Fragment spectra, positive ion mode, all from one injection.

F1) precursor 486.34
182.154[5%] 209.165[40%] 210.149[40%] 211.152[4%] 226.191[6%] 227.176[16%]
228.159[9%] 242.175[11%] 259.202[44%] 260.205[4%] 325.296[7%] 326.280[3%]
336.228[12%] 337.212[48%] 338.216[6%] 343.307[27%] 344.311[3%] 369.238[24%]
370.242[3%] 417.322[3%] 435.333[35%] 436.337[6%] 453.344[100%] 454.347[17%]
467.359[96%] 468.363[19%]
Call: Best ion formula, uncertain: C24H45N4O6+. What was isolated is the M+1 isotope of that ion. Eluted at 37.8 min.

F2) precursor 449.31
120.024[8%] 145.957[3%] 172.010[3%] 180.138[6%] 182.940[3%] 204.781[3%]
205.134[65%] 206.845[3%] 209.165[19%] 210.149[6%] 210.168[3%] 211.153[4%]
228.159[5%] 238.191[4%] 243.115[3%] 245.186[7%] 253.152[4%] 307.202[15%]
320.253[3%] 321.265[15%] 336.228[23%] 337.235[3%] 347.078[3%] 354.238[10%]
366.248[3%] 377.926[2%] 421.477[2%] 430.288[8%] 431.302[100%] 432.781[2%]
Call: Formula: undetermined. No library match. Eluted at 38.3 min.

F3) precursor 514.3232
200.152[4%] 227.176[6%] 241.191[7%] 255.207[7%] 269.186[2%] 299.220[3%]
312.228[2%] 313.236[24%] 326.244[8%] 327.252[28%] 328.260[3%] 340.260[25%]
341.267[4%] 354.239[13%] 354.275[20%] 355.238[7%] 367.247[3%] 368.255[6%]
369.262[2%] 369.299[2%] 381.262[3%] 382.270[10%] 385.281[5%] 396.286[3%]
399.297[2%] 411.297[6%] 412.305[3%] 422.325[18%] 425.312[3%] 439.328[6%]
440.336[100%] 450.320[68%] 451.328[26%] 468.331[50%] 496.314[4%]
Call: Formula: undetermined. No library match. Eluted at 42.0 min.

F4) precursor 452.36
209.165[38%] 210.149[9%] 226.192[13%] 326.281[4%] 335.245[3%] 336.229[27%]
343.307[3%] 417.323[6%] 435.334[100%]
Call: Formula: undetermined. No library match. Eluted at 39.2 min.

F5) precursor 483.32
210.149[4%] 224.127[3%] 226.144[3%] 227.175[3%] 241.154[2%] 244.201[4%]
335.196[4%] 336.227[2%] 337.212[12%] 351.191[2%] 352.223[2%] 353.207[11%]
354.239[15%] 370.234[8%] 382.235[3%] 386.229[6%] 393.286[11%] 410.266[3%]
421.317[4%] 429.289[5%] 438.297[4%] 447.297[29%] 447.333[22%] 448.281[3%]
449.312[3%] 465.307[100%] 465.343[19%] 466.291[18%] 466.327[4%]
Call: Formula: undetermined. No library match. Eluted at 40.0 min.

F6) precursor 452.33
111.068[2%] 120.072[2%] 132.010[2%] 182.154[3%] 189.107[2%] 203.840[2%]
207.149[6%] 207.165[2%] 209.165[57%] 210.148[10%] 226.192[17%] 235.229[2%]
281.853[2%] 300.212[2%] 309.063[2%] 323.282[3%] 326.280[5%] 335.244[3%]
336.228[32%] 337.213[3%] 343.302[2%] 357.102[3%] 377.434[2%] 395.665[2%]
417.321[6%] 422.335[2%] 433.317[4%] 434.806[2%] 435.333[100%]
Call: Best ion formula, uncertain: C24H43N4O4+. What was isolated is the M+1 isotope of that ion. Eluted at 38.3 min.

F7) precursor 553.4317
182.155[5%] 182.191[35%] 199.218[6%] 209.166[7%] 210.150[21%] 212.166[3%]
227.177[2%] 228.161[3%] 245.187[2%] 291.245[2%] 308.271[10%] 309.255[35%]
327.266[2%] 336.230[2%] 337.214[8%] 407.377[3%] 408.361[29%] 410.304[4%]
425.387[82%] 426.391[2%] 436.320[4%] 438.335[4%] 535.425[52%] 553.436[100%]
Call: Formula: undetermined. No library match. Eluted at 39.3 min.

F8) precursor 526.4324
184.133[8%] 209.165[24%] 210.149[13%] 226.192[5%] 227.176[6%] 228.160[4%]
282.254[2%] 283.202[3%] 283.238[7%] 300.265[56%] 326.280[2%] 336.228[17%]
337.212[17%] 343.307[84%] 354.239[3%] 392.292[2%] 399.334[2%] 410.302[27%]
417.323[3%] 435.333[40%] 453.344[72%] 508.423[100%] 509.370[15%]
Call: Formula: undetermined. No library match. Eluted at 39.8 min.

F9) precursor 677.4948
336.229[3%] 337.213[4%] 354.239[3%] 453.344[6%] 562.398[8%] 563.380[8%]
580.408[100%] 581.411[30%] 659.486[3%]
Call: Formula: undetermined. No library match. Eluted at 40.9 min.

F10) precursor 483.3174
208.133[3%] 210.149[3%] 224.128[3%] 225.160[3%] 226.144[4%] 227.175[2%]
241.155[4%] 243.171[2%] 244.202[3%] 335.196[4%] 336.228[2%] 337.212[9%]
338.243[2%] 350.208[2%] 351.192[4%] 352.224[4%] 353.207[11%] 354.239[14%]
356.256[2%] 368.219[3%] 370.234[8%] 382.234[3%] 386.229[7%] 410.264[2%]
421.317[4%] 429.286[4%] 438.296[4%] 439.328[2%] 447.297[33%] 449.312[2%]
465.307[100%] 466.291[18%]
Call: Formula: undetermined. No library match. Eluted at 38.7 min.

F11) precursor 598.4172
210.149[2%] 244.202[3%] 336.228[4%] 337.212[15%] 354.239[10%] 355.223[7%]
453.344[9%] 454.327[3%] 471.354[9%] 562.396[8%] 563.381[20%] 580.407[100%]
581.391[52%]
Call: Formula: undetermined. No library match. Eluted at 40.4 min.

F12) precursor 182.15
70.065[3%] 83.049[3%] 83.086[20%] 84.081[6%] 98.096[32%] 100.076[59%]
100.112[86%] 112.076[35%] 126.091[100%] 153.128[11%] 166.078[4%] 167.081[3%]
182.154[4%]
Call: Fragments with one fitting formula: 100.112 C6H14N+. Formula: undetermined. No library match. Eluted at 38.0 min.

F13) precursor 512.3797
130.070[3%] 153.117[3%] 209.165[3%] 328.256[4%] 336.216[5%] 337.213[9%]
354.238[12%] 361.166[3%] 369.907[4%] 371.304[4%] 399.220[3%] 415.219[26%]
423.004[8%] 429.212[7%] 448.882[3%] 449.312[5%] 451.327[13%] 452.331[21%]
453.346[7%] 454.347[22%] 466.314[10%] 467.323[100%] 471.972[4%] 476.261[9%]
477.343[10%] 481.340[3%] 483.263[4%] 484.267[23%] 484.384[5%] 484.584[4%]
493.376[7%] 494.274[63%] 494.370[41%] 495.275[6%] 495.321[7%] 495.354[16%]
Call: Formula: undetermined. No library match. Eluted at 38.3 min.

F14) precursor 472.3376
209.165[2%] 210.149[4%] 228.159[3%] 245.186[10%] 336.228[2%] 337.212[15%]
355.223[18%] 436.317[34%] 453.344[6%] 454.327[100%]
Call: Formula: undetermined. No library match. Eluted at 40.6 min.

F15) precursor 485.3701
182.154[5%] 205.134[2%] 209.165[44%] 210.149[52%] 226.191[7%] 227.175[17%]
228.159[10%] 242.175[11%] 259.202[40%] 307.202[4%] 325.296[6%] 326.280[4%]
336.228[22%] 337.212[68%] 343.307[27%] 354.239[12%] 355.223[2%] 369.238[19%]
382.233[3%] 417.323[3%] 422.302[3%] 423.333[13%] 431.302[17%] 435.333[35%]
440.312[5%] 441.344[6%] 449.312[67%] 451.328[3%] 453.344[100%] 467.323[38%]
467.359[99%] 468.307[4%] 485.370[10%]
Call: Formula: undetermined. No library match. Eluted at 37.8 min.

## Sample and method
Source given for the study: environmental samples
Mass spectrometer: LTQ Orbitrap Velos Pro
Preparation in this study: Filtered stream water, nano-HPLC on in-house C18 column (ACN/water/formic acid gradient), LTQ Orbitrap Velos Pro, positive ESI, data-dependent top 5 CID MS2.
Setting: Laurel stream
Health: hydraulic fracturing impacted
Microcosm type: biotic
Material: stream water
Treatment: DBNPA biocide
Time: day 0
Data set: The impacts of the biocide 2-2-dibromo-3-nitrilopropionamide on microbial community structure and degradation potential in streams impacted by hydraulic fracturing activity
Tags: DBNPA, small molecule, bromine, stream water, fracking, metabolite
